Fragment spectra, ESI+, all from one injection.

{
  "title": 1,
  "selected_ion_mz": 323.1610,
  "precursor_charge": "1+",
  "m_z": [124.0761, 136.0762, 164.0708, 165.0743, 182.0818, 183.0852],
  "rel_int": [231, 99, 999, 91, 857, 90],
  "label": ["C7H10NO+", "C8H10NO+", "C9H10NO2+", "", "C9H12NO3+", ""]
}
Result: Tentative composition C16H23N2O5+. Confidence 0.51. RT = 162 s

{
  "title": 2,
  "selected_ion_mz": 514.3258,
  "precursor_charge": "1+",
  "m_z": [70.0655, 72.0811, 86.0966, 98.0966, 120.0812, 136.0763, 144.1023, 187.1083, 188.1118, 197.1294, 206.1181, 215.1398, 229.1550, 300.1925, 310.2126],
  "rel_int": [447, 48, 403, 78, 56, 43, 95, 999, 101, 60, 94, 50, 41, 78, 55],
  "label": ["C4H8N+", "C4H10N+", "C5H12N+", "C6H12N+", "C8H10N+", "C8H10NO+", "C7H14NO2+", "C8H15N2O3+", "", "C10H17N2O2+", "C12H16NO2+", "C10H19N2O3+", "C11H21N2O3+", "C14H26N3O4+", "C16H28N3O3+"]
}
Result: Tentative composition C24H44N5O7+. Confidence 0.67. RT = 162 s

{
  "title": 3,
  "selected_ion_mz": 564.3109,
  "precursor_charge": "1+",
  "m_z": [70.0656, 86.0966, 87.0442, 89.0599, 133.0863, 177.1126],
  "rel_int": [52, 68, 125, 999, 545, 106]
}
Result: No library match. Tentative formulas, best first: C29H46N3O6S+ (82% of fragment height); C30H47NO7P+ (82% of fragment height). Fragments with one fitting formula: 133.0863 C6H13O3+, 89.0599 C4H9O2+, 87.0442 C4H7O2+, 86.0966 C5H12N+, 70.0656 C4H8N+. RT = 163 s

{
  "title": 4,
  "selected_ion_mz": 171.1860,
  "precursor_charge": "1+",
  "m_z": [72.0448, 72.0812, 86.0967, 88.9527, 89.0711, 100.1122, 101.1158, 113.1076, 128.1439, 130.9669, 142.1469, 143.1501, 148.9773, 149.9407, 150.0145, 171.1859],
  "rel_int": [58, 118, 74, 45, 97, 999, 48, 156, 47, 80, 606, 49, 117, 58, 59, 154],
  "label": ["", "C4H10N+ (loss of C6H13N)", "C5H12N+ (loss of C5H11N)", "", "", "C6H14N+ (loss of C4H9N)", "", "C6H13N2+ (loss of C4H10)", "C8H18N+ (loss of C2H5N)", "", "", "", "", "", "", "C10H23N2+ (precursor)"]
}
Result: C10H23N2+; most likely C10H22N2 as [M+H]+. No structure assigned. Confidence 0.88. RT = 164 s.
Ranked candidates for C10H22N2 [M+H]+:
- N,N,N',N'-tetraethylethene-1,2-diamine, CCN(C=CN(CC)CC)CC: 0.17
- other: 0.83

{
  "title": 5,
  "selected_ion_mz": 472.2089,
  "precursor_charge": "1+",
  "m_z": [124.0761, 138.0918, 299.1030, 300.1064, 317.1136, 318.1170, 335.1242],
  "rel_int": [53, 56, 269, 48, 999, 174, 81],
  "label": ["C7H10NO+", "C8H12NO+", "C16H15N2O4+", "", "C16H17N2O5+", "", "C16H19N2O6+"]
}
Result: Tentative composition C24H30N3O7+. Confidence 0.51. RT = 164 s

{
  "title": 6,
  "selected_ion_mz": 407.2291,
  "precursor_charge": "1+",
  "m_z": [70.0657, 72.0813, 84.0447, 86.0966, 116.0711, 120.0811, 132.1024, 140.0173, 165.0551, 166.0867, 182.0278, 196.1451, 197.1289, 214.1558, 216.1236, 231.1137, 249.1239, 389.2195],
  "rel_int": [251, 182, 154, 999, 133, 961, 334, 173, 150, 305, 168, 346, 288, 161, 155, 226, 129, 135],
  "label": ["C4H8N+", "C4H10N+", "C4H6NO+", "C5H12N+", "C5H10NO2+", "C8H10N+", "C6H14NO2+", "", "C9H9O3+", "C9H12NO2+", "", "C10H18N3O+", "C10H17N2O2+", "C10H20N3O2+", "C10H18NO4+", "C13H15N2O2+", "C13H17N2O3+", "C20H29N4O4+ (loss of H2O)"]
}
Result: [M+H]+ of C20H30N4O5; a weak lead is Gln-Leu-Phe, CC(C)CC(NC(=O)C(N)CCC(N)=O)C(=O)NC(Cc1ccccc1)C(=O)O or something close to it. Class: Polypeptides. Confidence 0.52. RT = 165 s

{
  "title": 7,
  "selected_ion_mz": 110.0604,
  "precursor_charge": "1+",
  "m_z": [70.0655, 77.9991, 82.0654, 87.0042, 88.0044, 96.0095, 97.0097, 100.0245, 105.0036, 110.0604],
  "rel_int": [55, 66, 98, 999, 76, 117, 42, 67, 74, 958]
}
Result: Composition C6H8NO+; not identified further. A better scan would help confirm this. Much of the strong signal is not assigned to this ion. RT = 165 s

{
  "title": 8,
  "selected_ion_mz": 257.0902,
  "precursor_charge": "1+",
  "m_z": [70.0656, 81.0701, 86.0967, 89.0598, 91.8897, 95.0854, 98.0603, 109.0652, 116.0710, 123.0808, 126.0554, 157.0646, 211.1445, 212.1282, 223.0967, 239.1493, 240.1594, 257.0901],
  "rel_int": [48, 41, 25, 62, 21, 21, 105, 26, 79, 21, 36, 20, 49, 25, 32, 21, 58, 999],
  "label": ["C4H8N+", "C6H9+", "", "", "", "C7H11+", "C5H8NO+", "C7H9O+", "C5H10NO2+", "C8H11O+", "C6H8NO2+", "C11H9O+", "", "", "", "", "", "C12H14N2NaO3+ (precursor)"]
}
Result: Tentatively 4-(2-hydroxyethyl)-6,7-dimethyl-1H-quinoxaline-2,3-dione, Cc1cc2[nH]c(=O)c(=O)n(CCO)c2cc1C (C12H14N2O3, [M+Na]+). This ion alone may not settle the call. Confidence 0.51. RT = 166 s

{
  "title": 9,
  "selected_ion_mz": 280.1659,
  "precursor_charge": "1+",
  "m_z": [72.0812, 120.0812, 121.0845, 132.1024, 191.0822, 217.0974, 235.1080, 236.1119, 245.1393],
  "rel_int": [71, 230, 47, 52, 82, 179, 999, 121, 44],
  "label": ["C4H10N+", "C8H10N+", "", "C6H14NO2+", "C10H11N2O2+ (loss of C4H11NO)", "C12H13N2O2+ (loss of C2H9NO)", "C12H15N2O3+ (loss of C2H7N)", "", ""]
}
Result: Tentative composition C14H22N3O3+. Confidence 0.86. RT = 166 s

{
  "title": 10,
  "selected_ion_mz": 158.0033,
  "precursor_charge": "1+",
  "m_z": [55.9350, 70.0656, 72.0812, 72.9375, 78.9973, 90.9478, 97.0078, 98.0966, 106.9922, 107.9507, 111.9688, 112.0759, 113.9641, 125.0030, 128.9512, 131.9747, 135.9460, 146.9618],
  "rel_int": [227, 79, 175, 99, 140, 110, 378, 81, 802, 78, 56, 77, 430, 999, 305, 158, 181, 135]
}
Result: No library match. No formula scored well. RT = 167 s

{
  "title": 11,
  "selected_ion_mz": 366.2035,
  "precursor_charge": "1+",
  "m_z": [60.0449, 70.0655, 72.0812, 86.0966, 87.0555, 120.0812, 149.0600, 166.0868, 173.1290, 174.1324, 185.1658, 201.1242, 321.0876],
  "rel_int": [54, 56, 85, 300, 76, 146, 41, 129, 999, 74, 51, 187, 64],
  "label": ["C2H6NO+", "C4H8N+", "C4H10N+", "C5H12N+", "C3H7N2O+", "C8H10N+", "C9H9O2+", "C9H12NO2+", "C8H17N2O2+", "", "C10H21N2O+", "C9H17N2O3+", ""]
}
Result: [M+H]+ of C18H27N3O5; a weak lead is Ser-Leu-Phe, CC(C)CC(NC(=O)C(N)CO)C(=O)NC(Cc1ccccc1)C(=O)O or something close to it. Class: Polypeptides. Confidence 0.53. RT = 168 s.
Ranked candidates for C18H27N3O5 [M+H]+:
- Ser-Leu-Phe, CC(C)CC(NC(=O)C(N)CO)C(=O)NC(Cc1ccccc1)C(=O)O: 0.26
- Ser-Ile-Phe, CCC(C)C(NC(=O)C(N)CO)C(=O)NC(Cc1ccccc1)C(=O)O: 0.07
- other: 0.67

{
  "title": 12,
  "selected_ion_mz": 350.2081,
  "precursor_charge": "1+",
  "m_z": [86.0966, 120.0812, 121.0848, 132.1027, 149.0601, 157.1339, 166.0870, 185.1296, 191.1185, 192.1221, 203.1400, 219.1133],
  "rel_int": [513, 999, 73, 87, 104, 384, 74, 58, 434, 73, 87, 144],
  "label": ["C5H12N+", "C8H10N+", "", "C6H14NO2+", "C9H9O2+", "C8H17N2O+", "C9H12NO2+", "C9H17N2O2+", "C11H15N2O+", "", "C9H19N2O3+", "C12H15N2O2+"]
}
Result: [M+H]+ of C18H27N3O4; a weak lead is Ala-Phe-Ile, CCC(C)C(NC(=O)C(Cc1ccccc1)NC(=O)C(C)N)C(=O)O or something close to it. Confidence 0.51. RT = 168 s.
Ranked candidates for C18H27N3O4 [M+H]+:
- Ala-Phe-Leu, CC(C)CC(NC(=O)C(Cc1ccccc1)NC(=O)C(C)N)C(=O)O: 0.16
- Ala-Phe-Ile, CCC(C)C(NC(=O)C(Cc1ccccc1)NC(=O)C(C)N)C(=O)O: 0.12
- other: 0.72

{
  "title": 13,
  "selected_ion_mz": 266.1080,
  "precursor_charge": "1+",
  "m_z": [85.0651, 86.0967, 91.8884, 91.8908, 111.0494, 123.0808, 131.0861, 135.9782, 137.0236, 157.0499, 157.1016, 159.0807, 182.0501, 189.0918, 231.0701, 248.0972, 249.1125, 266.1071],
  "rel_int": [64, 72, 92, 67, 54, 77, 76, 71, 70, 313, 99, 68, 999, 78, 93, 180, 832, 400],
  "label": ["C5H9O+", "C5H12N+", "", "", "", "C8H11O+", "", "", "", "", "", "", "C6H8N5S+ (loss of C5H8O)", "", "C11H11N4S+ (loss of H2O + NH3)", "C11H14N5S+ (loss of H2O)", "", "C11H16N5OS+ (precursor)"]
}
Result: Tentatively CSc1nc(NCC=C(C)CO)c2[nH]cnc2n1 (C11H15N5OS, [M+H]+). Class: Imidazopyrimidines. A better scan would help confirm this. Confidence 0.67. RT = 168 s.
Ranked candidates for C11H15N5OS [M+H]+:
- CSc1nc(NCC=C(C)CO)c2[nH]cnc2n1: 0.67
- other: 0.33

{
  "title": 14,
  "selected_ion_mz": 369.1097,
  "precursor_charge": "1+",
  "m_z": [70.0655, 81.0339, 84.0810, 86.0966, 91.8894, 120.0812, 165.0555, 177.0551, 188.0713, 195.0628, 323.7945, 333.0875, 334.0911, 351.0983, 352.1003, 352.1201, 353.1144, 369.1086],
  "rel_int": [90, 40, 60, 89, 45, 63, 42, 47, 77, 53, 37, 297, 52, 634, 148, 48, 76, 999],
  "label": ["C4H8N+", "C5H5O+", "C5H10N+", "", "", "C8H10N+", "C9H9O3+", "C10H9O3+", "C11H10NO2+", "", "", "C19H13N2O4+ (loss of 2 H2O)", "", "C19H15N2O5+ (loss of H2O)", "", "", "", "C19H17N2O6+ (precursor)"]
}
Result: C19H17N2O6+; most likely C19H16N2O6 as [M+H]+. No structure assigned. Confidence 0.79. RT = 169 s

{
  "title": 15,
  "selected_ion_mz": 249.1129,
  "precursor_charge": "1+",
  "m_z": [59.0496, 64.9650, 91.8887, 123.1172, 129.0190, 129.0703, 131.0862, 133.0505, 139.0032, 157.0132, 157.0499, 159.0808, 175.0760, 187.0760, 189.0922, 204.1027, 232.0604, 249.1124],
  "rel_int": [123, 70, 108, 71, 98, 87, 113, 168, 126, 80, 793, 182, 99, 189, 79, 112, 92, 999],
  "label": ["C3H7O+", "", "", "", "C5H5O4+", "C10H9+", "C10H11+", "C5H9O4+", "", "", "C7H9O4+ (loss of C7H8)", "C11H11O+ (loss of C3H6O3)", "C11H11O2+ (loss of C3H6O2)", "C12H11O2+ (loss of C2H6O2)", "C12H13O2+ (loss of C2H4O2)", "", "", "C14H17O4+ (precursor)"]
}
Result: Tentative composition C14H17O4+. Confidence 0.55. RT = 169 s

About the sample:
Organism or sample type: Homo sapiens
Instrument: Q Exactive
Preparation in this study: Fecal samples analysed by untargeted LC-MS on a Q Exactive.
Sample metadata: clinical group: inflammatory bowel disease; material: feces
Study: IBD Stool Samples Metabolomics
Repository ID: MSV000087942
